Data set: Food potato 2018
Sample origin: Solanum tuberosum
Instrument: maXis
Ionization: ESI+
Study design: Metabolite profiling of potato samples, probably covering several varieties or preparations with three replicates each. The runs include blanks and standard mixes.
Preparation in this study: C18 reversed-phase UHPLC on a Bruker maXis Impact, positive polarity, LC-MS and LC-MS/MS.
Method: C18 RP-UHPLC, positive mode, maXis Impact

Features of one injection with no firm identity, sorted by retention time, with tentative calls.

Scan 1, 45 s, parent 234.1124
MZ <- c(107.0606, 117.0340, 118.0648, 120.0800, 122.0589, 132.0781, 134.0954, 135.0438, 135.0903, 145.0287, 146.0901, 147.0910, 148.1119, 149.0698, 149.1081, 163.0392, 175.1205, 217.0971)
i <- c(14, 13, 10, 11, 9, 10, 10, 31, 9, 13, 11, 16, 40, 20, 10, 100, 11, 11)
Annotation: Tentative composition C13H16NO3+. Class: Cinnamic acids and derivatives.
Structure candidates, most likely first: 3-(3,4-dihydroxyphenyl)-1-pyrrolidin-1-ylprop-2-en-1-one, O=C(C=Cc1ccc(O)c(O)c1)N1CCCC1 as [M+H]+ (14%) | CC(C)(O)CNC(=O)C=Cc1ccc(O)c(O)c1 as [M+H-H2O]+ (in silico) (6%) | something else (80%)
Peaks: 163.0392 C9H7O3+ (C4H9N lost) | 148.1119 C10H14N+ (C3H2O3 lost) | 145.0287 C9H5O2+ (C4H11NO lost) | 135.0438 C8H7O2+ (C5H9NO lost) | 134.0954 C9H12N+ (C4H4O3 lost) | 122.0589 C7H8NO+ (C6H8O2 lost) | 120.0800 C8H10N+ (C5H6O3 lost) | 118.0648 C8H8N+ (C5H8O3 lost) | 117.0340 C8H5O+ (C5H11NO2 lost)

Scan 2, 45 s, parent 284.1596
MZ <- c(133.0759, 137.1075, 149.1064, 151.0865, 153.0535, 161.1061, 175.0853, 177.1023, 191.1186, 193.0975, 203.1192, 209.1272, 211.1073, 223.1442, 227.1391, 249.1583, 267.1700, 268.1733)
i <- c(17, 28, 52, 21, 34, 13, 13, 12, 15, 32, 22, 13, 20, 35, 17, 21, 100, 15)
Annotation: Tentative composition C13H22N3O4+. A better scan would help confirm this.
Peaks: 227.1391 C11H19N2O3+ (C2H3NO lost) | 223.1442 C12H19N2O2+ (CH3NO2 lost) | 211.1073 C10H15N2O3+ (C3H7NO lost) | 209.1272 C11H17N2O2+ (C2H5NO2 lost) | 203.1192 C12H15N2O+ (CH7NO3 lost) | 193.0975 C10H13N2O2+ (C3H9NO2 lost) | 191.1186 C11H15N2O+ (C2H7NO3 lost) | 177.1023 C10H13N2O+ (C3H9NO3 lost) | 175.0853 C10H11N2O+ (C3H11NO3 lost) | 161.1061 C10H13N2+ (C3H9NO4 lost) | 153.0535 C8H9O3+ (C5H13N3O lost) | 151.0865 C8H11N2O+ (C5H11NO3 lost) | 149.1064 C9H13N2+ (C4H9NO4 lost) | 137.1075 C8H13N2+ (C5H9NO4 lost) | 133.0759 C8H9N2+ (C5H13NO4 lost)

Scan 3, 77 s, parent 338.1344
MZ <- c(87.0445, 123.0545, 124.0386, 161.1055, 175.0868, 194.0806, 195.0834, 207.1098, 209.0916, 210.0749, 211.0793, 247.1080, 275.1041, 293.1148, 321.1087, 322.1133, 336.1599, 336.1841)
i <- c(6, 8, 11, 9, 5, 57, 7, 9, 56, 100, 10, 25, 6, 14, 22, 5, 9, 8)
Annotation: The ion is C15H20N3O6+. Class: Carboxylic acids and derivatives. A better scan would help confirm this.
Peaks: 321.1087 C15H17N2O6+ (NH3 lost) | 293.1148 C14H17N2O5+ (CH3NO lost) | 275.1041 C14H15N2O4+ (CH5NO2 lost) | 247.1080 C13H15N2O3+ (C2H5NO3 lost) | 210.0749 C10H12NO4+ (C5H8N2O2 lost) | 209.0916 C10H13N2O3+ (C5H7NO3 lost) | 194.0806 C10H12NO3+ (C5H8N2O3 lost) | 175.0868 C10H11N2O+ (C5H9NO5 lost) | 124.0386 C6H6NO2+ | 123.0545 C6H7N2O+ | 87.0445 C4H7O2+

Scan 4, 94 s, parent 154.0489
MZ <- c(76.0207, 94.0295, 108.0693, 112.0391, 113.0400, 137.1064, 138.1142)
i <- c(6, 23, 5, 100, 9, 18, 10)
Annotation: Neutral losses: C2H2O to 112.0391. Tentative formulas, best first: C7H8NO3+, score 0.69. If right, neutral C7H7NO3, [M+H]+. Under C7H8NO3+: assigned ions: 112.0391 C5H6NO2+, 94.0295 C5H4NO+. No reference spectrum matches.

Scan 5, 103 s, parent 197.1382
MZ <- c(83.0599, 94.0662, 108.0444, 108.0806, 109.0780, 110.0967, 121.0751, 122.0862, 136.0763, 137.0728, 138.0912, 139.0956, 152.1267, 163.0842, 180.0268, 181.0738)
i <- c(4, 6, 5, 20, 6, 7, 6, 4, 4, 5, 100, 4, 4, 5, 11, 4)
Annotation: Tentative composition C9H17N4O+. Class: Carboxylic acids and derivatives.
Structure candidates for C9H16N4O [M+H]+, most likely first: CC1C=CC(C)N1CC(=O)N=C(N)N (36%) | something else (64%)
Peaks: 138.0912 C8H12NO+ (CH5N3 lost) | 121.0751 C7H9N2+ (C2H8N2O lost) | 110.0967 C7H12N+ (C2H5N3O lost) | 108.0806 C7H10N+ (C2H7N3O lost) | 108.0444 C6H6NO+ (C3H11N3 lost) | 94.0662 C6H8N+ (C3H9N3O lost)

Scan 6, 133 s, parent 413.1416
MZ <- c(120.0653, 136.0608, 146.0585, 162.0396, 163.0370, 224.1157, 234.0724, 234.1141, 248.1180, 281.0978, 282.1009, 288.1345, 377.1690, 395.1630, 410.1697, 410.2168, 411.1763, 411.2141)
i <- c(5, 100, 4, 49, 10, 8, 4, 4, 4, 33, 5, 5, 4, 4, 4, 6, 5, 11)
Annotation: [M+H]+ of C15H20N6O8, probably N6-Threonylcarbamoyladenosine, CC(O)C(NC(=O)Nc1ncnc2c1ncn2C1OC(CO)C(O)C1O)C(=O)O. Class: Purine nucleosides.
Structure candidates for C15H20N6O8 [M+H]+, most likely first: N6-Threonylcarbamoyladenosine, CC(O)C(NC(=O)Nc1ncnc2c1ncn2C1OC(CO)C(O)C1O)C(=O)O (75%) | something else (25%)
Peaks: 120.0653 C4H10NO3+ (piece *NC(C(=O)O)C(C)O)

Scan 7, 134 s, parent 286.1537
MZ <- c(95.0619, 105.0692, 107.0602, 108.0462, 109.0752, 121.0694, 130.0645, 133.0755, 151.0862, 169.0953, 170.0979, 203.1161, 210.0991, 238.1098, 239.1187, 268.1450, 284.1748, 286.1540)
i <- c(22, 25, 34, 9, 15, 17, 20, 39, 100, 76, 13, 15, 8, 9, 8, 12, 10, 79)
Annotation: Likely formula C16H19N3O2 ([M+H]+, ion C16H20N3O2+).
Peaks: 286.1540 precursor | 268.1450 C16H18N3O+ (H2O lost) | 239.1187 C15H15N2O+ (CH5NO lost) | 203.1161 C12H15N2O+ (C4H5NO lost) | 151.0862 C8H11N2O+ (C8H9NO lost) | 133.0755 C8H9N2+ (C8H11NO2 lost) | 130.0645 C9H8N+ (C7H12N2O2 lost) | 109.0752 C6H9N2+ (C10H11NO2 lost) | 107.0602 C6H7N2+ (C10H13NO2 lost) | 105.0692 C8H9+ (C8H11N3O2 lost)

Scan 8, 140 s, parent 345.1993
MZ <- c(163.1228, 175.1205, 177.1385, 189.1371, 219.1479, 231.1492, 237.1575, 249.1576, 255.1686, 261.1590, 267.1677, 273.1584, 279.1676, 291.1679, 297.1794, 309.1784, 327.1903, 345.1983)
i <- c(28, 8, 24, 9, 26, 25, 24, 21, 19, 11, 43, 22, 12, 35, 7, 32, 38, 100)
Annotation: Neutral losses: H2O to 327.1903, 2 H2O to 309.1784, 3 H2O to 291.1679. Tentative formulas, best first: C16H29N2O6+, score 0.39. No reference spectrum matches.

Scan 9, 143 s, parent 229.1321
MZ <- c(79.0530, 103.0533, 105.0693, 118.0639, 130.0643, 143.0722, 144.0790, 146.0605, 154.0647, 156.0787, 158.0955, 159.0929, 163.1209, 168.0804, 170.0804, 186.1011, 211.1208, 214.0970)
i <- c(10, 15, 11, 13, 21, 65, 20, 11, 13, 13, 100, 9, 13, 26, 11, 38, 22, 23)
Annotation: Tentative composition C14H17N2O+.
Peaks: 168.0804 C12H10N+ (C2H7NO lost) | 158.0955 C11H12N+ (C3H5NO lost) | 154.0647 C11H8N+ (C3H9NO lost) | 146.0605 C9H8NO+ (C5H9N lost) | 130.0643 C9H8N+ (C5H9NO lost) | 118.0639 C8H8N+ (C6H9NO lost) | 105.0693 C8H9+ (C6H8N2O lost) | 103.0533 C8H7+ (C6H10N2O lost) | 79.0530 C6H7+ (C8H10N2O lost)

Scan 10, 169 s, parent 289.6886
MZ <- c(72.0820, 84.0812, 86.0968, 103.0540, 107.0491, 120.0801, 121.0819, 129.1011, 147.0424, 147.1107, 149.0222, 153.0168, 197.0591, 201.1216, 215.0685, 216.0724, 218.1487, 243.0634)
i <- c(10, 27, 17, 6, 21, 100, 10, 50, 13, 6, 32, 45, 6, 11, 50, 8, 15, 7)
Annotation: By mass alone: 86.0968 C5H12N+, 84.0812 C5H10N+. No formula scored well. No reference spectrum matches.

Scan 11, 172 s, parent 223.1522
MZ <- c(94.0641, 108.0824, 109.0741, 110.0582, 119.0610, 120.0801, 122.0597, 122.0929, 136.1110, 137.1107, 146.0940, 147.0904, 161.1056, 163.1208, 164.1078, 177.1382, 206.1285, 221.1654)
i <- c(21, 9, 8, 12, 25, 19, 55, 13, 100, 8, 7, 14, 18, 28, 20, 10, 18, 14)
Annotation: No formula scored well. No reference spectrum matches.

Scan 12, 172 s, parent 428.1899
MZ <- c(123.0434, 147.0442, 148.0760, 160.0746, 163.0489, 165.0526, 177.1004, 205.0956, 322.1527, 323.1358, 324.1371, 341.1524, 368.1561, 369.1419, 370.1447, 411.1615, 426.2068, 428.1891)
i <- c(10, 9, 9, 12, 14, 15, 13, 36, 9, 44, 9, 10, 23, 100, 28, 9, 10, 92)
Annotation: Tentative composition C21H26N5O5+.
Peaks: 428.1891 precursor | 369.1419 C20H21N2O5+ (CH5N3 lost) | 323.1358 C14H19N4O5+ (C7H7N lost) | 160.0746 C10H10NO+ | 148.0760 C9H10NO+ | 147.0442 C9H7O2+ | 123.0434 C7H7O2+

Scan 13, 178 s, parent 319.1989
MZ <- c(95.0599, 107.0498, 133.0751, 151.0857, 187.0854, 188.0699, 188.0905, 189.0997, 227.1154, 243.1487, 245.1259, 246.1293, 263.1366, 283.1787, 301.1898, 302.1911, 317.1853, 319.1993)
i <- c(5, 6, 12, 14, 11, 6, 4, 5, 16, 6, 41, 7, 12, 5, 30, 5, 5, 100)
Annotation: Likely formula C18H26N2O3 ([M+H]+, ion C18H27N2O3+).
Peaks: 319.1993 precursor | 301.1898 C18H25N2O2+ (H2O lost) | 283.1787 C18H23N2O+ (2 H2O lost) | 263.1366 C14H19N2O3+ (C4H8 lost) | 243.1487 C15H19N2O+ (C3H8O2 lost) | 188.0699 C11H10NO2+ (C7H17NO lost) | 187.0854 C11H11N2O+ (C7H16O2 lost) | 151.0857 C8H11N2O+ (C10H16O2 lost) | 133.0751 C8H9N2+ (C10H18O3 lost) | 107.0498 C7H7O+ | 95.0599 C5H7N2+

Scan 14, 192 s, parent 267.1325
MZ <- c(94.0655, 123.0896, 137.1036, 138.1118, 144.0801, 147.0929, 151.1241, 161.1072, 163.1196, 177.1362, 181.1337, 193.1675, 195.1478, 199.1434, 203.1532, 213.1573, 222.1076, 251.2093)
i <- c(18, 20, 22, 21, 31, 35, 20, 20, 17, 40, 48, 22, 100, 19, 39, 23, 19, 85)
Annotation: Neutral losses: C3H2O3 to 181.1337. By mass alone: 151.1241 C9H15N2+, 94.0655 C6H8N+. No formula scored well. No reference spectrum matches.

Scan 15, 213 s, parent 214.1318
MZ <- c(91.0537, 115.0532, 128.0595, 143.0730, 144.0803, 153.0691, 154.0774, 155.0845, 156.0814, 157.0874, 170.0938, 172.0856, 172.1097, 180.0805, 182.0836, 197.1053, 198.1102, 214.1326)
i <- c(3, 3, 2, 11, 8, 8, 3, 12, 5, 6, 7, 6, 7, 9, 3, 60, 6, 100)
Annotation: Likely formula C13H15N3 ([M+H]+, ion C13H16N3+).

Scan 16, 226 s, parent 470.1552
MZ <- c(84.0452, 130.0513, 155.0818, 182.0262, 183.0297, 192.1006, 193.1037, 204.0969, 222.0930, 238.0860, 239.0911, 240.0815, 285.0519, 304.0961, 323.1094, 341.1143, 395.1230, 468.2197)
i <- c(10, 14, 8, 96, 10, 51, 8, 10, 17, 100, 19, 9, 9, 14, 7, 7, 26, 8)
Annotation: Likely formula C20H27N3O8S ([M+H]+, ion C20H28N3O8S+). Class: Carboxylic acids and derivatives.
Peaks: 285.0519 C11H13N2O5S+ (C9H15NO3 lost) | 222.0930 C12H16NOS+ | 204.0969 C7H14N3O4+ | 192.1006 C11H14NO2+ | 182.0262 C8H8NO2S+ | 155.0818 C7H11N2O2+ | 84.0452 C4H6NO+

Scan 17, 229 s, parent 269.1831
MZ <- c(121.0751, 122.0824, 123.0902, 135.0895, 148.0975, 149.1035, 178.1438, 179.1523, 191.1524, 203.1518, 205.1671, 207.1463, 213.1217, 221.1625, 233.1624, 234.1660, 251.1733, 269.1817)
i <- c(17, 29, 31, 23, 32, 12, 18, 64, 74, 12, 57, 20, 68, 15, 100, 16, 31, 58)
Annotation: Neutral losses: H2O to 251.1733, 2 H2O to 233.1624, C4H8 to 213.1217, CH2O2 + H2O to 205.1671. No formula scored well. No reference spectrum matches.

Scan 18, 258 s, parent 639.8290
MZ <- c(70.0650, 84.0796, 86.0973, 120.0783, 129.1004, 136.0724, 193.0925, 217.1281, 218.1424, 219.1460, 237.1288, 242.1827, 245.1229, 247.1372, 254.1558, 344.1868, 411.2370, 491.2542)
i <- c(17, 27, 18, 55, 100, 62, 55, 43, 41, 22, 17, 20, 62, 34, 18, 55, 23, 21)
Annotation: By mass alone: 86.0973 C5H12N+, 84.0796 C5H10N+, 70.0650 C4H8N+. No formula scored well. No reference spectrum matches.

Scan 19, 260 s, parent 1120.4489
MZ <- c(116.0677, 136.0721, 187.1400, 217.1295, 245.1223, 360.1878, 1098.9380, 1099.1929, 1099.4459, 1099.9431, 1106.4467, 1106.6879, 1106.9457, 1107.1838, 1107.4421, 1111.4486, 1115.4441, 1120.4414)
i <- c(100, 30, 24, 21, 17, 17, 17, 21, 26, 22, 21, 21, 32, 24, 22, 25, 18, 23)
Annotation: No formula scored well. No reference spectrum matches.

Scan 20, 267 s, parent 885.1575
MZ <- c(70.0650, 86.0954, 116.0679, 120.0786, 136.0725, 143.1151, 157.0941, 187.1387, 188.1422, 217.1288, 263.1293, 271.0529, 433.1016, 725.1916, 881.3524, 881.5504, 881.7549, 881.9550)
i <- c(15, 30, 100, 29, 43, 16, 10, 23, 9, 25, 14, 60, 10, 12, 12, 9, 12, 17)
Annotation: By mass alone: 86.0954 C5H12N+, 70.0650 C4H8N+. No formula scored well. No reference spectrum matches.

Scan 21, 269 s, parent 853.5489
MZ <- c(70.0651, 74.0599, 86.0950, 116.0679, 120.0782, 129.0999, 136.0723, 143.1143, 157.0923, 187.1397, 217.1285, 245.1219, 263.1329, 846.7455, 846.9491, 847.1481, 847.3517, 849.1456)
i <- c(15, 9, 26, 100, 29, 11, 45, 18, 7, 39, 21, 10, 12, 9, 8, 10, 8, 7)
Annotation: By mass alone: 74.0599 C3H8NO+, 70.0651 C4H8N+. No formula scored well. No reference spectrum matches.

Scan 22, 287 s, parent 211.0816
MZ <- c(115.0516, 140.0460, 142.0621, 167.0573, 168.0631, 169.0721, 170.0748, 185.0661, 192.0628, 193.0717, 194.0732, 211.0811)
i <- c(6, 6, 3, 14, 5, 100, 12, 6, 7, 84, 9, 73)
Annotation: Neutral losses: H2O to 193.0717, C2H2O to 169.0721. Tentative formulas, best first: C8H11N4O3+, score 0.68. If right, neutral C8H10N4O3, [M+H]+. Under C8H11N4O3+: fragments: 193.0717 C8H9N4O2+, 185.0661 C6H9N4O3+, 169.0721 C6H9N4O2+, 140.0460 C5H6N3O2+. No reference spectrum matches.

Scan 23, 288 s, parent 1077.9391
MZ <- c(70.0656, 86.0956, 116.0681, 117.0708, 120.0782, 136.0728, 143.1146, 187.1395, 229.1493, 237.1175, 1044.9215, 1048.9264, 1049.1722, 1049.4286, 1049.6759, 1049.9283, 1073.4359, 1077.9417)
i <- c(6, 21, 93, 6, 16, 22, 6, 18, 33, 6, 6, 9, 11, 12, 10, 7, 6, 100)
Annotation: By mass alone: 86.0956 C5H12N+, 70.0656 C4H8N+. No formula scored well. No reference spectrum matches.
